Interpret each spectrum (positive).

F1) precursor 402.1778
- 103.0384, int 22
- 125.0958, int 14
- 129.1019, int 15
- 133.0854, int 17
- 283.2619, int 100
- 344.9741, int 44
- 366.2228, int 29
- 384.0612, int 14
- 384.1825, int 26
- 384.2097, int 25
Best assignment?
Small ions: 133.0854 C6H13O3+, 129.1019 C6H13N2O+, 125.0958 C8H13O+, 103.0384 C4H7O3+. Often a marker: 133.0854 (polyethylene glycol unit); isomers are possible. No formula scored well. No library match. Elutes at 0.5 min.

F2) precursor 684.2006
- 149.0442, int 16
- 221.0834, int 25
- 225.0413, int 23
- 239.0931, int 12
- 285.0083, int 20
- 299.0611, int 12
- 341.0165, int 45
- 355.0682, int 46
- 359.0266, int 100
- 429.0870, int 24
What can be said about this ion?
Reads as siloxane background ion. (p = 0.95). Elutes at 0.8 min.

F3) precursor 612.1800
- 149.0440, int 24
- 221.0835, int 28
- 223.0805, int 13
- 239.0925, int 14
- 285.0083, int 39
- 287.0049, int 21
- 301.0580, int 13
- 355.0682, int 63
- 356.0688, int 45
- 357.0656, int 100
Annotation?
Reads as siloxane background ion. A better scan would help confirm this. (p = 0.93). Elutes at 0.8 min.

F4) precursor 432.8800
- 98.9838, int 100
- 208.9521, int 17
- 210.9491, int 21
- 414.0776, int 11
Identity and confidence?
Reads as inorganic or metal-containing ion. (p = 0.80). Elutes at 0.8 min.

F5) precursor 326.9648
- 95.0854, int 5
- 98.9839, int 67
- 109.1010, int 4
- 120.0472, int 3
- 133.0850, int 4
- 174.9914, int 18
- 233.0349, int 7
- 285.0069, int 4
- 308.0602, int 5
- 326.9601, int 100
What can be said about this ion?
Small ions: 109.1010 C8H13+, 95.0854 C7H11+. No formula scored well. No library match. Elutes at 0.9 min.

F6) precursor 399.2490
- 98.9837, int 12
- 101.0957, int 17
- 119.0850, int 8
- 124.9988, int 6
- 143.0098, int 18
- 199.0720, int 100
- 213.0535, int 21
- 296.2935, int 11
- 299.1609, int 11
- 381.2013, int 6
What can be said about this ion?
[M+H]+ of C18H39O7P; best candidate, uncertain: Tri(butoxyethyl)phosphate, CCCCOCCOP(=O)(OCCOCCCC)OCCOCCCC. Likely class: Organic phosphoric acids and derivatives. (p = 0.61). Elutes at 0.9 min.
Ranked candidates for C18H39O7P [M+H]+: Tri(butoxyethyl)phosphate, CCCCOCCOP(=O)(OCCOCCCC)OCCOCCCC (0.61) | tris[1-(2-methylpropoxy)ethyl] phosphate, CC(C)COC(C)OP(=O)(OC(C)OCC(C)C)OC(C)OCC(C)C (0.05) | tris[2-(2-methylpropoxy)ethyl] phosphate, CC(C)COCCOP(=O)(OCCOCC(C)C)OCCOCC(C)C (0.03) | none of these (0.31)
Peaks: 98.9837: H4O4P+ | 101.0957: C6H13O+ | 119.0850: C9H11+ | 124.9988: C2H6O4P+ | 143.0098: C2H8O5P+ | 199.0720: C6H16O5P+ | 299.1609: C12H28O6P+

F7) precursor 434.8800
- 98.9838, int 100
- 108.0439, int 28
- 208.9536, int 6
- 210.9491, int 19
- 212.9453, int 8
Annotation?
Reads as inorganic or metal-containing ion. (p = 0.80). Elutes at 0.9 min.

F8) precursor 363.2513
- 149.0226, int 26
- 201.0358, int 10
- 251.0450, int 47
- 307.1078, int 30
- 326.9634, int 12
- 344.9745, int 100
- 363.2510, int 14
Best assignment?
Tentative composition C22H35O4+. Much of the strong signal is not assigned to this ion. Elutes at 1.0 min.

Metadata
Sample origin: Homo sapiens
MS platform: LTQ Orbitrap Velos
Study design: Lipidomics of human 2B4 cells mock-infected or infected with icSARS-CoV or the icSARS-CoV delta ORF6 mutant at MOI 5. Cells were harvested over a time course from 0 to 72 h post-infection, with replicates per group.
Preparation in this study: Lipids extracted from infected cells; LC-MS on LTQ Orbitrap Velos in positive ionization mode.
Treatment: icSARS-CoV infection
Time: 0 h post-infection
Strain: 2B4
Dose: MOI 5
Method: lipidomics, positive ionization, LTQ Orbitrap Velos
Material: cells
Project: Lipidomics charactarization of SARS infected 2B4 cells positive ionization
Keywords: proteomics
